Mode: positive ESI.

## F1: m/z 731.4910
s, over 50%: 59.0496 [C3H7O+], 89.0598 [C4H9O2+], 731.4908 [precursor]. m, 10 to 50%: 87.0441 [C4H7O2+], 101.0597 [C5H9O2+], 113.0597 [C6H9O2+], 115.0753 [C6H11O2+], 117.0908 [C6H13O2+], 133.0860, 227.2002 [C14H27O2+]. w, up to 10%: 55.0550 [C4H7+], 57.0339 [C3H5O+], 73.0288 [C3H5O2+], 81.0313 [C3H6NaO+], 95.0858 [C7H11+], 103.0753 [C5H11O2+], 177.1119 [C8H17O4+], 184.0738, 255.2345, 447.3389, 577.9961, 588.9610.
Annotation: C37H72NaO12+; most likely C37H72O12 as [M+Na]+. No structure assigned. This ion alone may not settle the call. (p = 0.86). Retention 8.8 min.

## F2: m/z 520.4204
s, over 50%: 171.1379 [C10H19O2+], 227.2007 [C14H27O2+]. m, 10 to 50%: 89.0597, 133.0856. w, up to 10%: 57.0705, 95.0850, 152.8526, 172.1407, 203.1794, 228.2042, 311.2944 [C20H39O2+], 341.9153, 409.2972, 467.4839.
Annotation: [M+NH4]+ of C28H54O7; a weak lead is CCCCCCCCCCCC(=O)OCCOCCOCCOCCOC(=O)CCCCCCC or something close to it. (p = 0.52). Retention 8.8 min.
Chance of each structure for C28H54O7 [M+NH4]+: CCCCCCCCCCCC(=O)OCCOCCOCCOCCOC(=O)CCCCCCC 0.35; CCCCCCCCCCCC(=O)OCCOCCOCCOCCOC(=O)C(CC)CCCC 0.24; something else 0.41

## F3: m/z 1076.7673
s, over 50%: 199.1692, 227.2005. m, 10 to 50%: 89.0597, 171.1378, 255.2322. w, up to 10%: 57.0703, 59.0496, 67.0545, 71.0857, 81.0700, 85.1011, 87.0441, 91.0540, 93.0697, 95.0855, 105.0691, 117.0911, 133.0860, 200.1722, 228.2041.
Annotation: By mass alone: 89.0597 C4H9O2+, 87.0441 C4H7O2+, 59.0496 C3H7O+, 57.0703 C4H9+. No formula scored well. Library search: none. Retention 8.7 min.

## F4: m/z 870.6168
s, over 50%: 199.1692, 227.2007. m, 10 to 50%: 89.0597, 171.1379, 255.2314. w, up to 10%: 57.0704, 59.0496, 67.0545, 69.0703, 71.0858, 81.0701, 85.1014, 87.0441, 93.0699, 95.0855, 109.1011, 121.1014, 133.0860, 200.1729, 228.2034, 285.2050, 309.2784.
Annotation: By mass alone: 93.0699 C7H9+, 89.0597 C4H9O2+, 87.0441 C4H7O2+, 81.0701 C6H9+, 71.0858 C5H11+, 67.0545 C5H7+, 59.0496 C3H7O+, 57.0704 C4H9+. Often a marker: 89.0597 (polyethylene glycol unit); isomers are possible. No formula scored well. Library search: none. Retention 8.8 min.

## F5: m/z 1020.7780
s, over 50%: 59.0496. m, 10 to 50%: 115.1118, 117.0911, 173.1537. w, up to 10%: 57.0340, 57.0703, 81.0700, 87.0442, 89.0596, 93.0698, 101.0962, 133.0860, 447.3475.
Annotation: By mass alone: 173.1537 C10H21O2+, 117.0911 C6H13O2+, 115.1118 C7H15O+, 89.0596 C4H9O2+, 59.0496 C3H7O+, 57.0703 C4H9+. No formula scored well. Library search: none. Retention 8.5 min.

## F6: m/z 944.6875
s, over 50%: 171.1379 [C10H19O2+], 255.2317 [C16H31O2+]. m, 10 to 50%: 199.1691 [C12H23O2+], 227.2006 [C14H27O2+]. w, up to 10%: 57.0703 [C4H9+], 67.0545, 71.0858, 89.0598 [C4H9O2+], 133.0858, 172.1415, 256.2350.
Annotation: C48H98NO16+; most likely C48H94O16 as [M+NH4]+. No structure assigned. (p = 0.87). Retention 8.8 min.
Chance of each structure for C48H94O16 [M+NH4]+: CCCCCCCCCCCCCC(=O)OCCOCCOCCOCCOCCOCCOCCOCCOCCOCCOCCOCCOCCOC(=O)CCCCCCC (in silico) 0.11; CCCCCCCCCCCC(=O)OCCOCCOCCOCCOCCOCCOCCOCCOCCOCCOCCOCCOCCOC(=O)CCCCCCCCC (in silico) 0.10; something else 0.79

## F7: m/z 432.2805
s, over 50%: 89.0597 [C4H9O2+], 133.0858. m, 10 to 50%: 177.1120 [C8H17O4+], 415.2529 [C18H39O10+ loss of NH3]. w, up to 10%: 87.0442 [C4H7O2+], 90.9765, 110.8769, 112.9646, 134.0898, 158.9643, 184.8883, 275.9780.
Annotation: Likely Nonaethylene glycol, OCCOCCOCCOCCOCCOCCOCCOCCOCCO (C18H38O10, [M+NH4]+). (p = 0.87). Retention 8.8 min.
Chance of each structure for C18H38O10 [M+NH4]+: Nonaethylene glycol, OCCOCCOCCOCCOCCOCCOCCOCCOCCO 0.87; something else 0.13

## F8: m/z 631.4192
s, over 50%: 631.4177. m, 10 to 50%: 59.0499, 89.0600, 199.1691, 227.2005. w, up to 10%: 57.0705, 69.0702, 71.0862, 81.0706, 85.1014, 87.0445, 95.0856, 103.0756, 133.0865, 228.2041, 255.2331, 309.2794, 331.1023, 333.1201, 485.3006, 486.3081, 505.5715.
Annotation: By mass alone: 103.0756 C5H11O2+, 95.0856 C7H11+, 89.0600 C4H9O2+, 87.0445 C4H7O2+, 85.1014 C6H13+, 81.0706 C6H9+, 71.0862 C5H11+, 69.0702 C5H9+, 59.0499 C3H7O+, 57.0705 C4H9+. Often a marker: 89.0600 (polyethylene glycol unit); isomers are possible. No formula scored well. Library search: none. Retention 8.6 min.

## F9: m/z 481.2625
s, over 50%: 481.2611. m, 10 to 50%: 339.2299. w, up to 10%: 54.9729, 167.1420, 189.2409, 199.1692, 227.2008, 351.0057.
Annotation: Composition C20H42NaO11+; not identified further. This ion alone may not settle the call. Retention 8.6 min.

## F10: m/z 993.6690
s, over 50%: 89.0597 [C4H9O2+]. m, 10 to 50%: 67.0546 [C5H7+], 71.0858 [C5H11+], 79.0545 [C6H7+], 81.0701 [C6H9+], 87.0441 [C4H7O2+], 91.0541 [C7H7+], 93.0698 [C7H9+], 95.0855 [C7H11+], 119.0855 [C9H11+], 133.0857, 135.1165 [C10H15+], 145.1008 [C11H13+]. w, up to 10%: 55.0547 [C4H7+], 69.0702 [C5H9+], 85.1013 [C6H13+], 107.0856 [C8H11+], 113.0600 [C6H9O2+], 121.1015 [C9H13+], 177.1118 [C8H17O4+], 237.0296, 410.0904.
Annotation: C50H98NaO17+; most likely C50H98O17 as [M+Na]+. No structure assigned. This ion alone may not settle the call. (p = 0.70). Retention 8.8 min.

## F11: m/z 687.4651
s, over 50%: 687.4661 [precursor]. m, 10 to 50%: 59.0496 [C3H7O+], 89.0598 [C4H9O2+], 133.0860, 227.2009 [C14H27O2+]. w, up to 10%: 57.0339 [C3H5O+], 67.0546 [C5H7+], 73.0650 [C4H9O+], 83.0855 [C6H11+], 87.0441 [C4H7O2+], 95.0856 [C7H11+], 101.0601 [C5H9O2+], 103.0754 [C5H11O2+], 109.1014 [C8H13+], 115.0754 [C6H11O2+], 125.9827, 147.1014 [C7H15O3+], 160.1757, 177.1124 [C8H17O4+], 255.2323 [C16H31O2+], 309.2804, 525.0134.
Annotation: C35H68NaO11+; most likely C35H68O11 as [M+Na]+. No structure assigned. This ion alone may not settle the call. (p = 0.86). Retention 8.8 min.

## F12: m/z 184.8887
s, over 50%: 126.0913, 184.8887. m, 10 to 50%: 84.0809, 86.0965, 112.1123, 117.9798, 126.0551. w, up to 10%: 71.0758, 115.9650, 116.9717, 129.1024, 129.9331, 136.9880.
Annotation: Likely inorganic or metal-containing ion. A better scan would help confirm this. (p = 0.78). Retention 8.8 min.

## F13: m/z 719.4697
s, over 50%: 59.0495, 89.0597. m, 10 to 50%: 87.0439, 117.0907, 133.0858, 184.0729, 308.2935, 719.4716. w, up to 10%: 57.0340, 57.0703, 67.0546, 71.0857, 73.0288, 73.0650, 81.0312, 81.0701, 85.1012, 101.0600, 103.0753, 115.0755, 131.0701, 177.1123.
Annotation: By mass alone: 115.0755 C6H11O2+, 103.0753 C5H11O2+, 101.0600 C5H9O2+, 89.0597 C4H9O2+, 87.0439 C4H7O2+, 85.1012 C6H13+, 81.0701 C6H9+, 73.0650 C4H9O+, 73.0288 C3H5O2+, 71.0857 C5H11+, 67.0546 C5H7+, 59.0495 C3H7O+, 57.0703 C4H9+, 57.0340 C3H5O+. Often a marker: 89.0597 (polyethylene glycol unit); isomers are possible. Candidate ion formulas, none certain: C36H67N2O12+, score 0.12. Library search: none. Retention 8.6 min.

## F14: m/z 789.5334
s, over 50%: 789.5334 [precursor]. m, 10 to 50%: 89.0597 [C4H9O2+], 133.0858, 311.2939 [C20H39O2+], 312.2972, 313.3005. w, up to 10%: 57.0704 [C4H9+], 59.0496 [C3H7O+], 71.0857 [C5H11+], 72.0446, 73.0289 [C3H5O2+], 81.0700 [C6H9+], 85.1009, 87.0443 [C4H7O2+], 90.0632, 95.0854, 171.1380 [C10H19O2+], 177.1118 [C8H17O4+], 227.2014 [C14H27O2+], 645.4158 [C32H62NaO11+], 723.6788, 785.8632.
Annotation: C40H78NaO13+; most likely C40H78O13 as [M+Na]+. No structure assigned. This ion alone may not settle the call. (p = 0.90). Retention 8.5 min.

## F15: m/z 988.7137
s, over 50%: 199.1692 [C12H23O2+], 227.2006 [C14H27O2+]. m, 10 to 50%: 171.1379 [C10H19O2+], 255.2316 [C16H31O2+]. w, up to 10%: 57.0703 [C4H9+], 67.0545, 71.0858, 73.0287, 73.0649, 81.0699, 85.1013, 87.0441, 89.0597 [C4H9O2+], 95.0854 [C7H11+], 133.0858, 200.1726, 228.2038.
Annotation: C50H102NO17+; most likely C50H98O17 as [M+NH4]+. No structure assigned. (p = 0.75). Retention 8.8 min.
Chance of each structure for C50H98O17 [M+NH4]+: CCCCCCCCCCCC(=O)OCCOCCOCCOCCOCCOCCOCCOCCOCCOCCOCCOCCOCCOCCOC(=O)CCCCCCCCC (in silico) 0.16; something else 0.84

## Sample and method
Organism: Homo sapiens
Mass spectrometer: Q Exactive
Study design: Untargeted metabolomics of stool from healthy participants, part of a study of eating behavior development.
This injection: clinical group: healthy; material: stool; extract: ethanol-water (9:1); method: C18 RP-UHPLC, Q Exactive, positive mode
Title: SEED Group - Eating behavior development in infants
